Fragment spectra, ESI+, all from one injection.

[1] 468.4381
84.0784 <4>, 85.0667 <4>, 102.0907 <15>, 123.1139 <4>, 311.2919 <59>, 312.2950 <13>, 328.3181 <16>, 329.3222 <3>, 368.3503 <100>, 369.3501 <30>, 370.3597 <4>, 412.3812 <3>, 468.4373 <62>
[M+H]+ of C29H57NO3; a weak lead is CCCCCCCCCCCCCCCCCC(=O)OCCN1C(C)(C)CC(O)CC1(C)C or something close to it. Class: Fatty Acyls. Eluted at 7.8 min.
Candidates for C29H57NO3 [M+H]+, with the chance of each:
- CCCCCCCCCCCCCCCCCC(=O)OCCN1C(C)(C)CC(O)CC1(C)C, p=0.63
- not listed, p=0.37
Fragment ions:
- 102.0907 = C5H12NO+
- 311.2919 = C20H39O2+ loss of C9H19NO
- 328.3181 = C20H42NO2+ loss of C9H16O
- 368.3503 = C23H46NO2+ loss of C6H12O
- 369.3501 = C27H45+ loss of C2H13NO3
- 468.4373 = precursor

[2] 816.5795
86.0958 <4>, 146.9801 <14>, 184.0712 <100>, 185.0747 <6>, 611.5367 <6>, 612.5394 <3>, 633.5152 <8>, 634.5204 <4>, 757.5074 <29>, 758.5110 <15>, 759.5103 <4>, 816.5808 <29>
Tentative composition C46H84NNaO7P+. This scan alone may not settle the call. Eluted at 8.3 min.
Fragment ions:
- 86.0958 = C5H12N+
- 757.5074 = C43H75NaO7P+ loss of C3H9N
- 758.5110 = C42H74NNaO7P+ loss of C4H10
- 816.5808 = precursor

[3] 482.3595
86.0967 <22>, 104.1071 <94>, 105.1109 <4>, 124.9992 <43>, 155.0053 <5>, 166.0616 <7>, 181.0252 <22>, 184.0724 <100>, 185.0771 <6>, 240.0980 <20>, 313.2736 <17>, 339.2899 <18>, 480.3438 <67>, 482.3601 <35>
Likely the lipid LPC O-16:0 (C24H52NO6P, [M+H]+). Eluted at 6.6 min.
Fragment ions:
- 86.0967 = C5H12N+
- 104.1071 = C5H14NO+
- 124.9992 = C2H6O4P+
- 166.0616 = C5H13NO3P+
- 181.0252 = C5H10O5P+
- 240.0980 = C8H19NO5P+
- 313.2736 = C19H37O3+ loss of C5H16NO3P
- 339.2899 = C21H39O3+ loss of C3H14NO3P
- 482.3601 = precursor

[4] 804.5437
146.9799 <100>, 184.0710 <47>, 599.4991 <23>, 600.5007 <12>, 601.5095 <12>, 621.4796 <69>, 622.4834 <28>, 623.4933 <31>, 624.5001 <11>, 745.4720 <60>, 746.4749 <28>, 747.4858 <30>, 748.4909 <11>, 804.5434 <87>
Composition C44H80NNaO8P+; not identified further. Class: Glycerophospholipids. Eluted at 8.3 min.
Fragment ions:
- 745.4720 = C41H71NaO8P+ loss of C3H9N
- 747.4858 = C41H73NaO8P+ loss of C3H7N
- 804.5434 = precursor

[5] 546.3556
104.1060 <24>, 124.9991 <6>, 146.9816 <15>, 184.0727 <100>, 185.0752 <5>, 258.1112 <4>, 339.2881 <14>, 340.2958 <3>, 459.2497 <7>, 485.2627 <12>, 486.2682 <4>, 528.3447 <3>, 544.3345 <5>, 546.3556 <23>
Likely the lipid LPC 20:3 (C28H52NO7P, [M+H]+). Eluted at 6.5 min.
Fragment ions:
- 104.1060 = C5H14NO+
- 124.9991 = C2H6O4P+
- 339.2881 = C21H39O3+
- 459.2497 = C23H40O7P+ loss of C5H13N
- 546.3556 = precursor

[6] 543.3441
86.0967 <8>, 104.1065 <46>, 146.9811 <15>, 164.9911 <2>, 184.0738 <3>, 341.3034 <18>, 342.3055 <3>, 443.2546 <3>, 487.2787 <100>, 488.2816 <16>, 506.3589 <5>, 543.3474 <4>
Tentatively the lipid LPS 18:0 (C24H48NO9P, [M+NH4]+). Another ion of the same compound would help confirm this. Eluted at 7.1 min.
Fragment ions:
- 86.0967 = C5H12N+
- 104.1065 = C5H14NO+
- 341.3034 = C21H41O3+
- 487.2787 = C20H44N2O9P+ loss of C4H8

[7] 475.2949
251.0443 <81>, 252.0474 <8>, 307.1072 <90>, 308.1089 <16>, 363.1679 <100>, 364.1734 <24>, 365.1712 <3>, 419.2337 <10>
Tentative composition C28H44O4P+. This scan alone may not settle the call. Eluted at 7.8 min.
Fragment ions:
- 251.0443 = C12H12O4P+
- 307.1072 = C16H20O4P+ loss of C12H24
- 419.2337 = C24H36O4P+ loss of C4H8

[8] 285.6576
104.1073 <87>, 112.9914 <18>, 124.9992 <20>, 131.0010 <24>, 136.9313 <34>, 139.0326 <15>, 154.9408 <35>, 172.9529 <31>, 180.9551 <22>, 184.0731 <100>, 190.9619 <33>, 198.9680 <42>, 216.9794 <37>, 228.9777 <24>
Reads as inorganic or metal-containing ion. This scan alone may not settle the call. Eluted at 6.4 min.

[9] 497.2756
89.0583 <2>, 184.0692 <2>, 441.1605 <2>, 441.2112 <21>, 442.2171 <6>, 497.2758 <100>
Tentative composition C28H43NaO4P+. Another ion of the same compound would help confirm this. Eluted at 8.0 min.

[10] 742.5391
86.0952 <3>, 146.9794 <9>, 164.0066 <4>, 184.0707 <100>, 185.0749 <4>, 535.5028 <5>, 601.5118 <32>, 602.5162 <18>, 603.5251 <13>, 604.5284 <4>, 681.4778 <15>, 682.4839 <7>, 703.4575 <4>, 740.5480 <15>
Composition C41H77NO8P+; not identified further. Eluted at 8.4 min.

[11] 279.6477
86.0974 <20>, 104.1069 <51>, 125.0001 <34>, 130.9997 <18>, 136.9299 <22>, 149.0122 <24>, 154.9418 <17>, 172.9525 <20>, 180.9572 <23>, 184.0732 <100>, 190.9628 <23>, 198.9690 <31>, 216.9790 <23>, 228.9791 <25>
No annotation. Eluted at 6.2 min.

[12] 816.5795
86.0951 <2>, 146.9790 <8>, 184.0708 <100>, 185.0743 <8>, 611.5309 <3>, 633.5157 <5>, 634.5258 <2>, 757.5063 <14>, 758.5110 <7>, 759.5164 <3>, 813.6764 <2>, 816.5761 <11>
Tentative composition C46H84NNaO7P+. This scan alone may not settle the call. Eluted at 8.4 min.
Fragment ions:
- 757.5063 = C43H75NaO7P+ loss of C3H9N

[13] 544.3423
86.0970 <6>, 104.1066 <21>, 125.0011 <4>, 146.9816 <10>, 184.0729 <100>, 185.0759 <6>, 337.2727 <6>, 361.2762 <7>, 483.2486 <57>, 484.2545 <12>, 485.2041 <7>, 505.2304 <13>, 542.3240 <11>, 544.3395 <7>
Likely the lipid LPC 20:4 (C28H50NO7P, [M+H]+). Eluted at 6.2 min.
Fragment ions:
- 86.0970 = C5H12N+
- 104.1066 = C5H14NO+
- 337.2727 = C21H37O3+
- 544.3395 = precursor

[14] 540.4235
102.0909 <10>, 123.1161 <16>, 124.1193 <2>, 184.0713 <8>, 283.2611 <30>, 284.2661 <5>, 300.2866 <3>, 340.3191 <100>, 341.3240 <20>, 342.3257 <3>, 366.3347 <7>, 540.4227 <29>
Likely formula C31H57NO6 ([M+H]+, ion C31H58NO6+). Class: Fatty Acyls. Eluted at 7.3 min.
Candidates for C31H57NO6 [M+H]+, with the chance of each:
- CCCCCCCCCCCCCCCC(=O)OCCN1C(C)(C)CC(OC(=O)CCC(=O)O)CC1(C)C (in silico), p=0.23
- not listed, p=0.77
Fragment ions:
- 102.0909 = C5H12NO+
- 123.1161 = C9H15+
- 283.2611 = C18H35O2+
- 340.3191 = C21H42NO2+
- 366.3347 = C23H44NO2+ loss of C8H14O4
- 540.4227 = precursor

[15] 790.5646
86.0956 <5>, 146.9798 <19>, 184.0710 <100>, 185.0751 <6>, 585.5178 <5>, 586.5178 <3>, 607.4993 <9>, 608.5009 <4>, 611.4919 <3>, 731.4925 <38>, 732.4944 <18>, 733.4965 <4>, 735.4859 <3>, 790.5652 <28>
Tentative composition C44H82NNaO7P+. Class: Glycerophospholipids. Eluted at 8.3 min.
Fragment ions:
- 86.0956 = C5H12N+
- 731.4925 = C41H73NaO7P+ loss of C3H9N
- 790.5652 = precursor

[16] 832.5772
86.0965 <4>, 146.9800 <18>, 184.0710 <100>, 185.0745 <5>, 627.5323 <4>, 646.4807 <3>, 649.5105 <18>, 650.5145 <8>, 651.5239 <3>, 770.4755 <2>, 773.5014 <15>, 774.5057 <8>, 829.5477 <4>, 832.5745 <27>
Tentative composition C46H84NNaO8P+. Class: Glycerophospholipids. Eluted at 8.5 min.
Fragment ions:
- 773.5014 = C43H75NaO8P+ loss of C3H9N
- 774.5057 = C42H74NNaO8P+ loss of C4H10
- 832.5745 = precursor

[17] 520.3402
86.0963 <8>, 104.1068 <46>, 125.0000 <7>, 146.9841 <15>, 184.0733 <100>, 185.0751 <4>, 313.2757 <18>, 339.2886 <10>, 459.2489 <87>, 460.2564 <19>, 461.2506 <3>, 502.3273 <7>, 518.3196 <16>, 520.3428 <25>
Tentatively the lipid LPC 18:2 (C26H50NO7P, [M+H]+). Eluted at 6.4 min.
Fragment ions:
- 86.0963 = C5H12N+
- 104.1068 = C5H14NO+
- 125.0000 = C2H6O4P+
- 146.9841 = C4H4O4P+
- 313.2757 = C19H37O3+
- 339.2886 = C21H39O3+ loss of C5H12NO4P
- 502.3273 = C26H49NO6P+ loss of H2O
- 520.3428 = precursor

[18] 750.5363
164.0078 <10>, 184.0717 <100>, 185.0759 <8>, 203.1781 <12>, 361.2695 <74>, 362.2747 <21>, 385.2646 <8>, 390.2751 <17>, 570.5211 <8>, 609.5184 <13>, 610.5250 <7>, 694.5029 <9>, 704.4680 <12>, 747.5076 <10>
Composition C43H77NO7P+; not identified further. Eluted at 8.4 min.

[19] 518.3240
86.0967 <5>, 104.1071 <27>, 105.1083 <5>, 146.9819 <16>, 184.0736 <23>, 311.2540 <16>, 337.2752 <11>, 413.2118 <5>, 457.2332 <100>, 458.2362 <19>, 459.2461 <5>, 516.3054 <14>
Likely formula C26H48NO7P ([M+H]+, ion C26H49NO7P+). Much of the strong signal is not assigned to this ion. Eluted at 6.0 min.

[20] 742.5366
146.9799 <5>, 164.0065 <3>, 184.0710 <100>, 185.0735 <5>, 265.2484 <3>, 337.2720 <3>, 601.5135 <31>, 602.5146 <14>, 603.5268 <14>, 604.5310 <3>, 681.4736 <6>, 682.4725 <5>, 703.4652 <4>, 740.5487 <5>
Composition C41H77NO8P+; not identified further. Eluted at 8.5 min.

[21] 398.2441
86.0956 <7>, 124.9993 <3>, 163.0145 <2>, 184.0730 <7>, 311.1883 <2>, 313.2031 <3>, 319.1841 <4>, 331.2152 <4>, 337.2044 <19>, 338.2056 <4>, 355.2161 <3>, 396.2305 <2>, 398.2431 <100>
Candidate ion formulas, none certain: C23H32N3O3+ 0.43. Small ions: 86.0956 C5H12N+. Eluted at 7.5 min.

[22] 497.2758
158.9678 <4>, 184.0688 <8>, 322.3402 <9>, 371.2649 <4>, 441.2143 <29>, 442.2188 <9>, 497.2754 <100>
Tentatively Cc1c(C)c(S(=O)(=O)NC(N)=NCCCC(N)C(=O)OC(C)(C)C)c(C)c2c1OC(C)(C)CC2 (C24H40N4O5S, [M+H]+). This scan alone may not settle the call. Eluted at 7.9 min.
Candidates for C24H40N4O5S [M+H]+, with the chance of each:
- Cc1c(C)c(S(=O)(=O)NC(N)=NCCCC(N)C(=O)OC(C)(C)C)c(C)c2c1OC(C)(C)CC2, p=0.52
- not listed, p=0.48
Fragment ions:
- 371.2649 = C18H35N4O4+ loss of C6H6OS
- 441.2143 = C20H33N4O5S+ loss of C4H8
- 497.2754 = precursor

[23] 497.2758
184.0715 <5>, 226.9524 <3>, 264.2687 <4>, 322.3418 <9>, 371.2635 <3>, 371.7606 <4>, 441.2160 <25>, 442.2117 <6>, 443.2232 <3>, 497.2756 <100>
Tentative composition C24H41N4O5S+. This scan alone may not settle the call. Eluted at 7.8 min.
Candidates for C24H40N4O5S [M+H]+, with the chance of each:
- Cc1c(C)c(S(=O)(=O)NC(N)=NCCCC(N)C(=O)OC(C)(C)C)c(C)c2c1OC(C)(C)CC2, p=0.31
- not listed, p=0.69
Fragment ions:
- 264.2687 = C18H34N+
- 441.2160 = C20H33N4O5S+ loss of C4H8
- 497.2756 = precursor

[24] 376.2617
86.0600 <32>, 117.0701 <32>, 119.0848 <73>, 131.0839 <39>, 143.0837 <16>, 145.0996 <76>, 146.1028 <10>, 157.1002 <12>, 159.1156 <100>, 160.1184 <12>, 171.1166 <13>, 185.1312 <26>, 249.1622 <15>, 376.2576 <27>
Likely formula C26H33NO ([M+H]+, ion C26H34NO+). Eluted at 7.4 min.
Fragment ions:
- 86.0600 = C4H8NO+
- 117.0701 = C9H9+
- 119.0848 = C9H11+
- 131.0839 = C10H11+
- 145.0996 = C11H13+
- 157.1002 = C12H13+
- 159.1156 = C12H15+
- 171.1166 = C13H15+
- 185.1312 = C14H17+ loss of C12H17NO
- 249.1622 = C19H21+ loss of C7H13NO

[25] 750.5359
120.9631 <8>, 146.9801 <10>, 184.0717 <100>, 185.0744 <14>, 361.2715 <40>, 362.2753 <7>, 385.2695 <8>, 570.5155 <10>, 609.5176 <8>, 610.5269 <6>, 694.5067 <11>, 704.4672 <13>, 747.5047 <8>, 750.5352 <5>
Composition C43H77NO7P+; not identified further. Class: Glycerophospholipids. This scan alone may not settle the call. Eluted at 8.2 min.
Fragment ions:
- 361.2715 = C23H37O3+
- 385.2695 = C18H42O6P+
- 610.5269 = C37H73NO3P+ loss of C6H4O4
- 750.5352 = precursor

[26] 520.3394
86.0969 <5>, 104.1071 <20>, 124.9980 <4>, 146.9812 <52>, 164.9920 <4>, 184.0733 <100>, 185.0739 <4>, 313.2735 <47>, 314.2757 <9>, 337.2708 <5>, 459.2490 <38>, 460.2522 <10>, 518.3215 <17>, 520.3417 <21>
Tentatively the lipid LPC 18:2 (C26H50NO7P, [M+H]+). Eluted at 6.3 min.
Fragment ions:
- 86.0969 = C5H12N+
- 104.1071 = C5H14NO+
- 313.2735 = C19H37O3+
- 337.2708 = C21H37O3+ loss of C5H14NO4P
- 520.3417 = precursor

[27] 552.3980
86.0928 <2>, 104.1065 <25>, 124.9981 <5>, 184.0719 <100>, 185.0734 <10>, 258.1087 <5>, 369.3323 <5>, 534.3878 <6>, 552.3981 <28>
Likely formula C28H58NO7P ([M+H]+, ion C28H59NO7P+). Class: Glycerophospholipids. Eluted at 7.7 min.
Fragment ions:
- 104.1065 = C5H14NO+
- 258.1087 = C8H21NO6P+
- 534.3878 = C28H57NO6P+ loss of H2O
- 552.3981 = precursor

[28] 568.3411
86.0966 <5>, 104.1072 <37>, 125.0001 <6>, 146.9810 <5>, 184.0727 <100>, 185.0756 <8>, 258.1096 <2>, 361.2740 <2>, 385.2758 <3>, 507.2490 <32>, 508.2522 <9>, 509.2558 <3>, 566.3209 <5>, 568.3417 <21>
Likely the lipid LPC 22:6 (C30H50NO7P, [M+H]+). Eluted at 6.3 min.
Fragment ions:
- 86.0966 = C5H12N+
- 104.1072 = C5H14NO+
- 125.0001 = C2H6O4P+
- 568.3417 = precursor

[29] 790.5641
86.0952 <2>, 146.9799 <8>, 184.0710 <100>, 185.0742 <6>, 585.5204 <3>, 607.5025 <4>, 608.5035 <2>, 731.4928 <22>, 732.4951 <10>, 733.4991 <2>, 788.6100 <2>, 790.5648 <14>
Tentative composition C44H82NNaO7P+. Eluted at 8.3 min.
Fragment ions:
- 731.4928 = C41H73NaO7P+ loss of C3H9N
- 790.5648 = precursor

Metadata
Organism or sample type: Mus musculus
Acquired on: impact
Preparation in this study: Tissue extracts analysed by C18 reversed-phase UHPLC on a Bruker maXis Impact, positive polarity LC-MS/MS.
Sample metadata: material: vagina; method: C18 RP-UHPLC positive maXis Impact
